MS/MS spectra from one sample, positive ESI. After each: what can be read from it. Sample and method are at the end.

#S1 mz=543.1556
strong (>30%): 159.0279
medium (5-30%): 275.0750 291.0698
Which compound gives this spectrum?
Tentative composition C19H26N8O9P+. The selected precursor is its M+2 isotope peak. Estimated probability 0.57. Elutes at 0.4 min.

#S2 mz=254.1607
strong (>30%): 120.0809 [C8H10N+] 195.1129 [C10H15N2O2+ (loss of CH5N3)] 254.1612 [C11H20N5O2+ precursor]
medium (5-30%): 70.0654 [C4H8N+] 137.0455 [C5H5N4O+] 167.1183 [C9H15N2O+ (loss of C2H5N3O)] 194.1289 [C10H16N3O+ (loss of CH4N2O)] 196.1149
weak (<5%): 84.0808 125.0711 237.1344
Identity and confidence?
Tentatively Verpacamide A, NC(N)=NCCCC1NC(=O)C2CCCN2C1=O or a related isomer (C11H19N5O2, [M+H]+). Likely class: Carboxylic acids and derivatives. Estimated probability 0.56. Elutes at 0.4 min.
Chance of each structure for C11H19N5O2 [M+H]+: Verpacamide A, NC(N)=NCCCC1NC(=O)C2CCCN2C1=O (0.56); other (0.44)

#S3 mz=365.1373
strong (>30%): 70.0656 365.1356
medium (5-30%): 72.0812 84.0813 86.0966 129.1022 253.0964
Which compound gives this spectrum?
Fragments with one fitting formula: 86.0966 C5H12N+, 84.0813 C5H10N+, 72.0812 C4H10N+, 70.0656 C4H8N+. Tentative formulas, best first: C16H22N4O4P+ 0.10. Elutes at 2.6 min.

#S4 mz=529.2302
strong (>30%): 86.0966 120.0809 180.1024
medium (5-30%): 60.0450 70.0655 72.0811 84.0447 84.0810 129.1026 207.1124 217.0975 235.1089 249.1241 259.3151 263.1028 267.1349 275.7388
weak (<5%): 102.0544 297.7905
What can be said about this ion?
Fragments with one fitting formula: 129.1026 C6H13N2O+, 120.0809 C8H10N+, 86.0966 C5H12N+, 84.0810 C5H10N+, 84.0447 C4H6NO+, 72.0811 C4H10N+, 70.0655 C4H8N+, 60.0450 C2H6NO+. Elutes at 3.2 min.

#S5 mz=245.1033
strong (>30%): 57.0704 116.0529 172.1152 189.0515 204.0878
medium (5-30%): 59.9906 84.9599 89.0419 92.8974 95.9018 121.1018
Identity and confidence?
Fragments with one fitting formula: 57.0704 C4H9+. Elutes at 3.6 min.

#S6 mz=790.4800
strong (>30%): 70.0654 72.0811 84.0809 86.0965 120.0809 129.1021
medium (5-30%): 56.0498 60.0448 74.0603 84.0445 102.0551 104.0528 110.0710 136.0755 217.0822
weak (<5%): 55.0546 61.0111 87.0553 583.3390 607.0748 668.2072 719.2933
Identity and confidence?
Fragments with one fitting formula: 120.0809 C8H10N+, 110.0710 C5H8N3+, 102.0551 C4H8NO2+, 86.0965 C5H12N+, 84.0809 C5H10N+, 84.0445 C4H6NO+, 74.0603 C3H8NO+, 72.0811 C4H10N+, 70.0654 C4H8N+, 60.0448 C2H6NO+, 56.0498 C3H6N+. Elutes at 5.2 min.

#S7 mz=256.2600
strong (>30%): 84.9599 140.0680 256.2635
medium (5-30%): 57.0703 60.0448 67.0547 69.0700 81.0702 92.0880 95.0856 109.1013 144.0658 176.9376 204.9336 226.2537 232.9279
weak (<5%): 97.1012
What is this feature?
Unknown. Elutes at 5.3 min.

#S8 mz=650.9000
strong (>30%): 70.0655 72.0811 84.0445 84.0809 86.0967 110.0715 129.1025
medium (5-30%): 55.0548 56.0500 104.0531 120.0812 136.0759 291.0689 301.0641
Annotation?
Fragments with one fitting formula: 129.1025 C6H13N2O+, 120.0812 C8H10N+, 86.0967 C5H12N+, 84.0809 C5H10N+, 84.0445 C4H6NO+, 72.0811 C4H10N+, 70.0655 C4H8N+, 56.0500 C3H6N+, 55.0548 C4H7+. Elutes at 5.8 min.

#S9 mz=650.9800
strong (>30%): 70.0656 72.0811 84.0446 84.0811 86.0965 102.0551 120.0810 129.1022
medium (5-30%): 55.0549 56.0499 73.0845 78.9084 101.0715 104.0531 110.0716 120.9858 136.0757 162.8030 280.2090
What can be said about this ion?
Fragments with one fitting formula: 120.0810 C8H10N+, 102.0551 C4H8NO2+, 101.0715 C4H9N2O+, 86.0965 C5H12N+, 84.0811 C5H10N+, 84.0446 C4H6NO+, 72.0811 C4H10N+, 70.0656 C4H8N+, 56.0499 C3H6N+, 55.0549 C4H7+. Elutes at 5.8 min.

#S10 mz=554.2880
strong (>30%): 79.0546 [C6H7+] 91.0543 [C7H7+] 103.0392 [C4H7O3+] 413.2697 [C26H37O4+]
medium (5-30%): 57.0339 [C3H5O+] 67.0546 [C5H7+] 81.0701 [C6H9+] 93.0700 [C7H9+] 95.0856 [C7H11+] 104.1074 [C5H14NO+] 105.0700 [C8H9+] 107.0858 [C8H11+] 109.1014 [C8H13+] 117.0702 [C9H9+] 119.0859 [C9H11+] 129.0701 [C10H9+] 131.0860 [C10H11+] 133.1015 [C10H13+] 145.1014 [C11H13+] 155.0110 [C3H8O5P+] 159.1171 [C12H15+] 414.2752
Identity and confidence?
Tentative composition C28H45NO8P+. Another ion of the same compound would help confirm this. Estimated probability 0.72. Elutes at 6.2 min.

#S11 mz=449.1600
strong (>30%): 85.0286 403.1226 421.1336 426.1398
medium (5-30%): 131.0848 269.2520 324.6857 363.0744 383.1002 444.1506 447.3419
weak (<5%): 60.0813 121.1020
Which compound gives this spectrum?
Fragments with one fitting formula: 131.0848 C10H11+, 85.0286 C4H5O2+. Elutes at 6.3 min.

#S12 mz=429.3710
strong (>30%): 85.0286 [C4H5O2+] 86.0319
medium (5-30%): 60.0812 87.0325 429.3725 [C29H49O2+ precursor]
weak (<5%): 57.0702 69.0703 71.0860 81.0699 83.0858 286.0248 369.2892 411.3564
Which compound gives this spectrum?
Likely formula C29H48O2 ([M+H]+, ion C29H49O2+). A better scan would help confirm this. Estimated probability 0.74. Elutes at 6.7 min.
Chance of each structure for C29H48O2 [M+H]+: CCC(CCC(C)C1CCC2C3C(=O)C=C4CC(O)CCC4(C)C3CCC12C)C(C)C (0.33); Stigmastane-3,6-dione, CCC(CCC(C)C1CCC2C3CC(=O)C4CC(=O)CCC4(C)C3CCC12C)C(C)C (0.06); CCC(CCC(C)C1CCC2C3C(C=O)=C4CC(O)CCC4(C)C3CCC12C)C(C)C (0.03); other (0.58)

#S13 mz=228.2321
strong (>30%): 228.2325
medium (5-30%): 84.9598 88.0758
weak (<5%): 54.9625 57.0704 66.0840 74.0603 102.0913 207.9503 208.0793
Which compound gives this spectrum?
The ion is C14H30NO+. Elutes at 6.8 min.

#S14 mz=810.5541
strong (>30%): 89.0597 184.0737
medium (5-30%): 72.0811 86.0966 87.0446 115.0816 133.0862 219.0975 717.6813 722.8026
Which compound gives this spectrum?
Fragments with one fitting formula: 133.0862 C6H13O3+, 89.0597 C4H9O2+, 87.0446 C4H7O2+, 86.0966 C5H12N+, 72.0811 C4H10N+. Elutes at 6.8 min.

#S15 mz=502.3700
strong (>30%): 89.0599 121.0649 [C8H9O+] 133.0863
medium (5-30%): 57.0704 [C4H9+] 71.0858 [C5H11+] 85.1013 [C6H13+] 86.0969 96.9446 116.9251 165.0910 [C10H13O2+] 247.2069 [C17H27O+] 264.2684 [C18H34N+] 291.2328 359.2069 [C18H31O7+] 377.0009
weak (<5%): 51.0129 154.8854
Identity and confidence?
Tentatively CCCCCCCCCc1ccc(OCCOCCOCCOCCOCCOCCO)cc1 or a related isomer (C27H48O7, [M+NH4]+). Likely class: Phenol ethers. Estimated probability 0.52. Elutes at 6.9 min.
Chance of each structure for C27H48O7 [M+NH4]+: CCCCCCCCCc1ccc(OCCOCCOCCOCCOCCOCCO)cc1 (0.41); CCCCCCC(C)(C)c1ccc(OCCOCCOCCOCCOCCOCCO)cc1 (0.15); CCCCCCCCCc1ccccc1OCCOCCOCCOCCOCCOCCO (0.05); other (0.39)

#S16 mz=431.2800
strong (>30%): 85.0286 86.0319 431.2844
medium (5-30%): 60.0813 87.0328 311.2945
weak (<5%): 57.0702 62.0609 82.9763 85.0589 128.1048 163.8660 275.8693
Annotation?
Fragments with one fitting formula: 85.0286 C4H5O2+, 60.0813 C3H10N+. Elutes at 7.2 min.

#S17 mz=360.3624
strong (>30%): 91.0543 [C7H7+] 360.3631 [C25H46N+ precursor]
medium (5-30%): 58.0656 [C3H8N+] 268.2995 [C18H38N+ (loss of C7H8)] 319.1956 337.2048
weak (<5%): 69.0704 [C5H9+] 71.9055 206.2089
Which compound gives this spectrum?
Tentatively Cetalkonium, CCCCCCCCCCCCCCCC[N+](C)(C)Cc1ccccc1 or a related isomer (C25H46N, [M]+). Likely class: Benzene and substituted derivatives. Estimated probability 0.63. Elutes at 7.4 min.
Chance of each structure for C25H46N [M]+: Cetalkonium, CCCCCCCCCCCCCCCC[N+](C)(C)Cc1ccccc1 (0.63); other (0.37)

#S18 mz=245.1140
strong (>30%): 116.0531 [C5H10NS+] 245.1146 [C11H21N2S2+ precursor]
medium (5-30%): 57.0704 [C4H9+] 59.9906 [CH2NS+] 172.1154 [C9H18NS+ (loss of C2H3NS)] 204.0880 [C9H18NS2+ (loss of C2H3N)] 235.8971
weak (<5%): 78.8914 118.9676 189.0511 [C7H13N2S2+ (loss of C4H8)] 211.9839 230.8903 234.9012 240.8745
What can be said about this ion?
Tentative composition C11H21N2S2+. Estimated probability 0.84. Elutes at 7.6 min.

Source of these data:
Organism or sample type: Mus musculus
Acquired on: Q Exactive
Preparation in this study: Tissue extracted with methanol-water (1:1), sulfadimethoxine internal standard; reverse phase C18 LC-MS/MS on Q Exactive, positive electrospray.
Extract: methanol-water (1:1)
Method: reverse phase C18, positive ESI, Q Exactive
Project: ABX 3D Mouse Plates 1-16
Repository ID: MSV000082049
